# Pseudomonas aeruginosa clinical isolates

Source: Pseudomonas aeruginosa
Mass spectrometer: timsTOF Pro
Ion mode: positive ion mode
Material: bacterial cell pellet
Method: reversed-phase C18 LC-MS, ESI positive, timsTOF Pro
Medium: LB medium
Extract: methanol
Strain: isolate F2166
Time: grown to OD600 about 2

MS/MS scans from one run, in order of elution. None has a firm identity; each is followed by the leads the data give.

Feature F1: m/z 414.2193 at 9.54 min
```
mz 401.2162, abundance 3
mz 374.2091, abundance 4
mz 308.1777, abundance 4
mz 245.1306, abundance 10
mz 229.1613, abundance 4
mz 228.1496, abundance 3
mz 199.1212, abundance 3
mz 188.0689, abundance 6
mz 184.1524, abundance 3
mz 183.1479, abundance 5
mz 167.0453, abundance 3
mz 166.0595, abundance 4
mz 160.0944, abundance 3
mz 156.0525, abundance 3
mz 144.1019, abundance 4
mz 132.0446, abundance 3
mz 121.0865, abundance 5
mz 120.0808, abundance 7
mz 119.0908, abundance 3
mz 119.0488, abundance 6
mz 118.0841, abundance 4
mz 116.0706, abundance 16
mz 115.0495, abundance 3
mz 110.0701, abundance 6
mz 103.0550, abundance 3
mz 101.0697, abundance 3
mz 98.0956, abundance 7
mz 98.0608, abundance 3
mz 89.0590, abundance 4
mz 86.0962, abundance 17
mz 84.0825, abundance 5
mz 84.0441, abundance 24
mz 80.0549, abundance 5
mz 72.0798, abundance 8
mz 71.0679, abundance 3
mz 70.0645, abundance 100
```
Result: Low-mass fragments fit 121.0865 C5H13O3+, 120.0808 C8H10N+, 116.0706 C5H10NO2+, 86.0962 C5H12N+, 84.0441 C4H6NO+, 70.0645 C4H8N+. Possible markers: 86.0962 (leucine or isoleucine immonium), 84.0441 (glutamate or glutamine fragment), 70.0645 (proline immonium).

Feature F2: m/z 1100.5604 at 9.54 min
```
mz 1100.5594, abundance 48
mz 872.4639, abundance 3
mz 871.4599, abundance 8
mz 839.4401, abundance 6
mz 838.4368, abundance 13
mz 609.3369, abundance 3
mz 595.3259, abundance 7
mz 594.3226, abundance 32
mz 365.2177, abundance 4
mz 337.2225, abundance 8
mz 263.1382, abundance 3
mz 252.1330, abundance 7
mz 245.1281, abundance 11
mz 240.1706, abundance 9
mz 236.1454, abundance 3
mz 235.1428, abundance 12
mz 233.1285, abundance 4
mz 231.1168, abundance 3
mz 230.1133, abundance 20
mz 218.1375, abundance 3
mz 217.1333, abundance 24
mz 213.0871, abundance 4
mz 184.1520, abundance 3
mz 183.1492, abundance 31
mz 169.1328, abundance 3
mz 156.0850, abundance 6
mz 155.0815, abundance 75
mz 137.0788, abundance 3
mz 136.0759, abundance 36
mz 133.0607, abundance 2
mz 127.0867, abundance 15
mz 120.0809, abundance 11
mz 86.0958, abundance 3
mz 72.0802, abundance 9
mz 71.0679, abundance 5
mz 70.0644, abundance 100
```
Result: Low-mass fragments fit 136.0759 C8H10NO+, 127.0867 C6H11N2O+, 120.0809 C8H10N+, 72.0802 C4H10N+, 70.0644 C4H8N+. Possible markers: 136.0759 (tyrosine immonium), 70.0644 (proline immonium).

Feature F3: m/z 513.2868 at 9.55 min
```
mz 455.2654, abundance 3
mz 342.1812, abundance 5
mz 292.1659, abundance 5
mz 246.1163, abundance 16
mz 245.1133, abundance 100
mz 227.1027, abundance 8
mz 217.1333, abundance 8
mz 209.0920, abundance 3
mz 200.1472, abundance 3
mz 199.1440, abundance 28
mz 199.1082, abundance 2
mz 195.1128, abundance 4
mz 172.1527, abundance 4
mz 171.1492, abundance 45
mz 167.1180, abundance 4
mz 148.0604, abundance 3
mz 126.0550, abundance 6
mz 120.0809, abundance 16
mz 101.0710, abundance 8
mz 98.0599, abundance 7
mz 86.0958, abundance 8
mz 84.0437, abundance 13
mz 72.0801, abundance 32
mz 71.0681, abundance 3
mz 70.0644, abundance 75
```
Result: Low-mass fragments fit 126.0550 C6H8NO2+, 120.0809 C8H10N+, 101.0710 C4H9N2O+, 86.0958 C5H12N+, 84.0437 C4H6NO+, 72.0801 C4H10N+, 70.0644 C4H8N+. Possible markers: 120.0809 (phenylalanine immonium), 70.0644 (proline immonium).

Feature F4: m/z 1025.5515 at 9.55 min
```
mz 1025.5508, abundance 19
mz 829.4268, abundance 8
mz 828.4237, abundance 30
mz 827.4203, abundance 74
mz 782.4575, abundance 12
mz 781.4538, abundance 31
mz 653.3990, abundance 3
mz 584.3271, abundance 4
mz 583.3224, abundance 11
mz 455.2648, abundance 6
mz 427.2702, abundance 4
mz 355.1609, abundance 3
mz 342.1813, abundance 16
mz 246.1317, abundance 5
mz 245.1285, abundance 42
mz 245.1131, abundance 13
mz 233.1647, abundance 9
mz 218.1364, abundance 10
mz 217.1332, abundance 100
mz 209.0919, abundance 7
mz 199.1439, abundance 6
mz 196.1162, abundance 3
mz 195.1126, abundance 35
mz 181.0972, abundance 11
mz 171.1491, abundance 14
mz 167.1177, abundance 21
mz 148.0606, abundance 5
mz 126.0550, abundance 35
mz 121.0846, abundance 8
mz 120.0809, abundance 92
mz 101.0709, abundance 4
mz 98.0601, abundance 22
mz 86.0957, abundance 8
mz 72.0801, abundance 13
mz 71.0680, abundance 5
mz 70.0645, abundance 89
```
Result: Low-mass fragments fit 126.0550 C6H8NO2+, 120.0809 C8H10N+, 98.0601 C5H8NO+, 70.0645 C4H8N+. Possible markers: 120.0809 (phenylalanine immonium), 70.0645 (proline immonium).

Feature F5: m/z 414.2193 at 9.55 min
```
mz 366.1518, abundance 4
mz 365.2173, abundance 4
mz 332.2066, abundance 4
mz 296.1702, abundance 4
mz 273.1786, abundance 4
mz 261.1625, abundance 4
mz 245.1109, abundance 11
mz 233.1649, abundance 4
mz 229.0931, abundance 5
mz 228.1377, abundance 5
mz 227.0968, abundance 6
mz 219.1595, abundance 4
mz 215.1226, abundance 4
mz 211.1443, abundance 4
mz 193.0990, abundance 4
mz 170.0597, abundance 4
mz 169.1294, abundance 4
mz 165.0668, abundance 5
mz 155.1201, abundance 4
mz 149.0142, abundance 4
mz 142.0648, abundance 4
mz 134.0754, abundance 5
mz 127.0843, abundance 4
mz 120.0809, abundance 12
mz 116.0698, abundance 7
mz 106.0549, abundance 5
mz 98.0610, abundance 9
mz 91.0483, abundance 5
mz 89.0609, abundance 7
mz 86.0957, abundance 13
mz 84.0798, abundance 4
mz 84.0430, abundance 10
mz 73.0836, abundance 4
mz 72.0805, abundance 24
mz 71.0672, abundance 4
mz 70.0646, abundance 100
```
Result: Low-mass fragments fit 120.0809 C8H10N+, 72.0805 C4H10N+, 70.0646 C4H8N+. Possible markers: 70.0646 (proline immonium).

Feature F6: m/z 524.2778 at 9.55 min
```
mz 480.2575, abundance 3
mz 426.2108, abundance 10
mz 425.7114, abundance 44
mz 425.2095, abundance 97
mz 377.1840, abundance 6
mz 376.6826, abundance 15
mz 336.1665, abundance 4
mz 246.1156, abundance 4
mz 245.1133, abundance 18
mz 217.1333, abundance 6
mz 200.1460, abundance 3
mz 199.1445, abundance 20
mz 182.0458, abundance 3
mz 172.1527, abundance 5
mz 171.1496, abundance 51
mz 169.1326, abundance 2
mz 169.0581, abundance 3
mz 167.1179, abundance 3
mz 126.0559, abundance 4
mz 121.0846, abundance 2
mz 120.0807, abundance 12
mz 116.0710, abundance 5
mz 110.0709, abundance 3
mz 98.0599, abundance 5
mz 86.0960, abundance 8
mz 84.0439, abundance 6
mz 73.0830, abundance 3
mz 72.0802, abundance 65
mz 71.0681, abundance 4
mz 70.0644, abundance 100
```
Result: Low-mass fragments fit 171.1496 C9H19N2O+, 120.0807 C8H10N+, 116.0710 C5H10NO2+, 86.0960 C5H12N+, 84.0439 C4H6NO+, 72.0802 C4H10N+.

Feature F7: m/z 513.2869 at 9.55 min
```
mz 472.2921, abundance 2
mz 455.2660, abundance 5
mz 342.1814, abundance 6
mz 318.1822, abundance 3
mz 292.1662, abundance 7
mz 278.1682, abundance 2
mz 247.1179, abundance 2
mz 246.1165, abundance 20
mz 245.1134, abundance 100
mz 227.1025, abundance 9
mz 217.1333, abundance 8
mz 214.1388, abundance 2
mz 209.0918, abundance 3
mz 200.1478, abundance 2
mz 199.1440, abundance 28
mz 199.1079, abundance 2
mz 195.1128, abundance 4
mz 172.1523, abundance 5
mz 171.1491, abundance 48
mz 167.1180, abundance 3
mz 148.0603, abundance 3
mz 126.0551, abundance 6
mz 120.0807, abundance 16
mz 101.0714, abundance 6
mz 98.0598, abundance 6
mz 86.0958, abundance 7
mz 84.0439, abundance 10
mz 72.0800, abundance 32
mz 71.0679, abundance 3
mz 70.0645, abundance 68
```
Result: Low-mass fragments fit 126.0551 C6H8NO2+, 120.0807 C8H10N+, 101.0714 C4H9N2O+, 86.0958 C5H12N+, 84.0439 C4H6NO+, 70.0645 C4H8N+. Possible markers: 120.0807 (phenylalanine immonium), 70.0645 (proline immonium).

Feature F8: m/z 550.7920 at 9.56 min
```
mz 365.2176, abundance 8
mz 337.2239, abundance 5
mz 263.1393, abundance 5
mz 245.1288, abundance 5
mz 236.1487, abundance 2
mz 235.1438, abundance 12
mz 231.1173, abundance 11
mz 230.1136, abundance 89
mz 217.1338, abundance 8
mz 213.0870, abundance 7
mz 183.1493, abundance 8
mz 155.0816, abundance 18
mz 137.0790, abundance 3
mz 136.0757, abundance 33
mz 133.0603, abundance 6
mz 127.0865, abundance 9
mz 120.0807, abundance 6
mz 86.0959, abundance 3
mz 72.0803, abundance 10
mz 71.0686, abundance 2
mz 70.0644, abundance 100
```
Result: Low-mass fragments fit 155.0816 C7H11N2O2+, 136.0757 C8H10NO+, 120.0807 C8H10N+, 72.0803 C4H10N+, 70.0644 C4H8N+. Possible markers: 136.0757 (tyrosine immonium), 70.0644 (proline immonium).

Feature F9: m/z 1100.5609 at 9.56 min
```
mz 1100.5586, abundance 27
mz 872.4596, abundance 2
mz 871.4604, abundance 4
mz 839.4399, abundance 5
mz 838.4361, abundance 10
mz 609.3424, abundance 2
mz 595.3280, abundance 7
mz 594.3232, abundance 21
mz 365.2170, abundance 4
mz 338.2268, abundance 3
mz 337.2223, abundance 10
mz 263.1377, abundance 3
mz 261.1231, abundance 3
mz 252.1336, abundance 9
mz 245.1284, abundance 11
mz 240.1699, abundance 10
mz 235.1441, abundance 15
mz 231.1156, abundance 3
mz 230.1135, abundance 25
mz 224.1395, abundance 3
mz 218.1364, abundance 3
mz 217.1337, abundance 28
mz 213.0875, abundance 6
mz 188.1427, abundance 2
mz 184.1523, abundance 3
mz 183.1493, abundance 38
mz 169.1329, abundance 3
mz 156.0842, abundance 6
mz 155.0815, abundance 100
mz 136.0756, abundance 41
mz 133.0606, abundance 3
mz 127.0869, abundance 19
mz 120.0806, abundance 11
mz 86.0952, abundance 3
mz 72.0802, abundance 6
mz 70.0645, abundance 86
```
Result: Low-mass fragments fit 155.0815 C7H11N2O2+, 127.0869 C6H11N2O+, 120.0806 C8H10N+, 72.0802 C4H10N+, 70.0645 C4H8N+. Possible markers: 70.0645 (proline immonium).

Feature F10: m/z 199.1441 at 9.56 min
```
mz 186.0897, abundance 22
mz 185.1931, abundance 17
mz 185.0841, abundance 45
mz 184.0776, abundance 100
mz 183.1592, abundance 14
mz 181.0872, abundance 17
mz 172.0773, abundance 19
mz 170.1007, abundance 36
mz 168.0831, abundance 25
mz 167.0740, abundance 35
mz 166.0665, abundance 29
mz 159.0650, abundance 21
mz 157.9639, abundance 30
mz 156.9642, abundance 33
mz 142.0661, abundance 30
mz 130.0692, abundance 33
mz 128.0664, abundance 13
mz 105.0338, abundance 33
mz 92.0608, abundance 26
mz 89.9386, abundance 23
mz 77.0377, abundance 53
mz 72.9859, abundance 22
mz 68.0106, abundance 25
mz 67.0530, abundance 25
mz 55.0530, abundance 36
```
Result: Best ion formula, uncertain: C10H19N2O2+. Much of the strong signal is not assigned to this ion.

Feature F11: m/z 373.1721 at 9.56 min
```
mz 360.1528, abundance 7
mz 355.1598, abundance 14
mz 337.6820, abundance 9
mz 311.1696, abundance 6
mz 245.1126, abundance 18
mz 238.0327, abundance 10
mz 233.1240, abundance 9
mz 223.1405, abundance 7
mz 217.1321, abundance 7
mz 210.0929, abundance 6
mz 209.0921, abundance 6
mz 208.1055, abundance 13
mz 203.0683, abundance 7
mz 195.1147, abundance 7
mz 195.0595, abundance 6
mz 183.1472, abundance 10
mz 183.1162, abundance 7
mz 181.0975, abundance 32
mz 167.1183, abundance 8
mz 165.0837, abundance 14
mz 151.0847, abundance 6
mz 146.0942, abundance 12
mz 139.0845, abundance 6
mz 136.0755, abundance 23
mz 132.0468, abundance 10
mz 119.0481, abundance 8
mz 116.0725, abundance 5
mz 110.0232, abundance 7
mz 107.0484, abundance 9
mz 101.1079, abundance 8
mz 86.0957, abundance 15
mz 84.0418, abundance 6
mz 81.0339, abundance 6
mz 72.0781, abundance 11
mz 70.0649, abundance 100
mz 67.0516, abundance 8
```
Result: Low-mass fragments fit 167.1183 C9H15N2O+, 110.0232 C5H4NO2+, 101.1079 C5H13N2+, 81.0339 C5H5O+, 70.0649 C4H8N+. Possible markers: 70.0649 (proline immonium).

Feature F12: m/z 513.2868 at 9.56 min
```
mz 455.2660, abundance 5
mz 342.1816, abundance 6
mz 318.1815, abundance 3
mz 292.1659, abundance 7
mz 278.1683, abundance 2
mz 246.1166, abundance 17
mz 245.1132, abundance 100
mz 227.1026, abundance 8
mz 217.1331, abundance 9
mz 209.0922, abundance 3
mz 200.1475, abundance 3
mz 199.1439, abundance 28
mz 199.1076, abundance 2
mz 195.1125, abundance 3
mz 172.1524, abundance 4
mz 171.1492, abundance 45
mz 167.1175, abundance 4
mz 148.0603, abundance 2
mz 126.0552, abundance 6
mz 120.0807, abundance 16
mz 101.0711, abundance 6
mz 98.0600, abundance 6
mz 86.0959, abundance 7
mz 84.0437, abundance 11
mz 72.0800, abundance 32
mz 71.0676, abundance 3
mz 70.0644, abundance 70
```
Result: Low-mass fragments fit 126.0552 C6H8NO2+, 120.0807 C8H10N+, 101.0711 C4H9N2O+, 98.0600 C5H8NO+, 86.0959 C5H12N+, 84.0437 C4H6NO+. Possible markers: 120.0807 (phenylalanine immonium).

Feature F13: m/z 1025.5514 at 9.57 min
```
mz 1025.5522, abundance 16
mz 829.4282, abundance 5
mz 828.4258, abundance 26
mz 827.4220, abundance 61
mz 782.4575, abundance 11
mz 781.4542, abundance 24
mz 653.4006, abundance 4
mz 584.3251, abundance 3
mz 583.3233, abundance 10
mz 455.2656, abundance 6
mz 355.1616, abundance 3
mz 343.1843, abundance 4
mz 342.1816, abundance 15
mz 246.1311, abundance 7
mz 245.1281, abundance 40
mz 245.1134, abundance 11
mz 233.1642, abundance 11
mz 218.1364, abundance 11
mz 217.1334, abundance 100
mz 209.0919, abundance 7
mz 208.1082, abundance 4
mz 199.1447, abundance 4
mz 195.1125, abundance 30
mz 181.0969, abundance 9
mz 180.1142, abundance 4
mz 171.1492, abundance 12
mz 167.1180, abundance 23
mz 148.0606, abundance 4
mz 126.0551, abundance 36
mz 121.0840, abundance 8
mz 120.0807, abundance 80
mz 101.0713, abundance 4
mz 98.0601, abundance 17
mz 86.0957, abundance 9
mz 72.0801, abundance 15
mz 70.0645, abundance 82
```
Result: Low-mass fragments fit 167.1180 C9H15N2O+, 126.0551 C6H8NO2+, 120.0807 C8H10N+, 98.0601 C5H8NO+, 72.0801 C4H10N+, 70.0645 C4H8N+. Possible markers: 120.0807 (phenylalanine immonium), 70.0645 (proline immonium).

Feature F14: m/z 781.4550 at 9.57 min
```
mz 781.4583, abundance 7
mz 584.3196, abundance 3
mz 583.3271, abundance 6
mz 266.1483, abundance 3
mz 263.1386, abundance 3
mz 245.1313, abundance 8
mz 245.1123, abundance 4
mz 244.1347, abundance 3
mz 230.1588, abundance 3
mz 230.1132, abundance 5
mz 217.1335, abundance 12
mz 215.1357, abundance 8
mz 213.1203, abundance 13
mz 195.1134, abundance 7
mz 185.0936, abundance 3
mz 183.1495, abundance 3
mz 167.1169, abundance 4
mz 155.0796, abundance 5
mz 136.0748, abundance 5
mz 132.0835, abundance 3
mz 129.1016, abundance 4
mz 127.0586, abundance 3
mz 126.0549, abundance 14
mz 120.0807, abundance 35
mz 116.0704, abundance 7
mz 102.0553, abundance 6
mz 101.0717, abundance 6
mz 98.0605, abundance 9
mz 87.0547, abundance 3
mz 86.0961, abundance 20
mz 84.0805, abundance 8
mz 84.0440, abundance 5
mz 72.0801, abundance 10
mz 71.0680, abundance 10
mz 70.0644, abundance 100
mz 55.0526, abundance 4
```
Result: Low-mass fragments fit 126.0549 C6H8NO2+, 120.0807 C8H10N+, 116.0704 C5H10NO2+, 102.0553 C4H8NO2+, 101.0717 C4H9N2O+, 98.0605 C5H8NO+, 86.0961 C5H12N+, 84.0805 C5H10N+, 84.0440 C4H6NO+, 72.0801 C4H10N+, 70.0644 C4H8N+. Possible markers: 120.0807 (phenylalanine immonium), 86.0961 (leucine or isoleucine immonium), 70.0644 (proline immonium).

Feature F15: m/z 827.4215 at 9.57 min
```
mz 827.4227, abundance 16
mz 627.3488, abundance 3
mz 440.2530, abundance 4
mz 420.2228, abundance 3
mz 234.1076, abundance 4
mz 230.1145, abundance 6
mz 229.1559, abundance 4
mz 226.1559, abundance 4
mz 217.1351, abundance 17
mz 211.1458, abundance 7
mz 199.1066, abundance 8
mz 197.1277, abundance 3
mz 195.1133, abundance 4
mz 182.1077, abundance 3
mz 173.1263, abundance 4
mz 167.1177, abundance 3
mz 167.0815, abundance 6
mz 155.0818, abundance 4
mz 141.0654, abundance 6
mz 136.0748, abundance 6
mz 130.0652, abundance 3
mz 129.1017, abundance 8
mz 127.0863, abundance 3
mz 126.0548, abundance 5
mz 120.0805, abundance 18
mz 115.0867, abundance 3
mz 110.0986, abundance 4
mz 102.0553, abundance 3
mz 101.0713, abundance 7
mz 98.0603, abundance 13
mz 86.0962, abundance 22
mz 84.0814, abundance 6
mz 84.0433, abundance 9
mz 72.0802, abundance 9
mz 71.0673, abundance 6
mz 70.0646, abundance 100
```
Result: Low-mass fragments fit 141.0654 C6H9N2O2+, 120.0805 C8H10N+, 101.0713 C4H9N2O+, 98.0603 C5H8NO+, 86.0962 C5H12N+, 84.0814 C5H10N+, 72.0802 C4H10N+, 70.0646 C4H8N+. Possible markers: 120.0805 (phenylalanine immonium), 86.0962 (leucine or isoleucine immonium), 70.0646 (proline immonium).

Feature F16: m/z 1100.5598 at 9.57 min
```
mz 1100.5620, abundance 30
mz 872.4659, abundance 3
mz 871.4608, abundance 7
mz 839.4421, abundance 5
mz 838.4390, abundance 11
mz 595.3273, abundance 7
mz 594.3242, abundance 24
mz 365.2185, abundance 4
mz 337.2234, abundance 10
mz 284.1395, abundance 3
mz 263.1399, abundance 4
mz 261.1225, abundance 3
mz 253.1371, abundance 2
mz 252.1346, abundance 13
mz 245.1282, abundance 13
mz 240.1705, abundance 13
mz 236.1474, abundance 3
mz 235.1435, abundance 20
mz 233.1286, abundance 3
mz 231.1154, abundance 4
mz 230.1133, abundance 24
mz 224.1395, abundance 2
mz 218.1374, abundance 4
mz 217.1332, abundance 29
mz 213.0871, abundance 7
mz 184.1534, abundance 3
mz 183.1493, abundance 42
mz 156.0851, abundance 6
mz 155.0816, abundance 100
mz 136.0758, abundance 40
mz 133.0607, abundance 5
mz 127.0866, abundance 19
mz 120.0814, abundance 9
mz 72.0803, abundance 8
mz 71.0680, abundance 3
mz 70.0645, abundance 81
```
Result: Low-mass fragments fit 155.0816 C7H11N2O2+, 136.0758 C8H10NO+, 127.0866 C6H11N2O+, 120.0814 C8H10N+, 72.0803 C4H10N+, 70.0645 C4H8N+. Possible markers: 136.0758 (tyrosine immonium), 70.0645 (proline immonium).
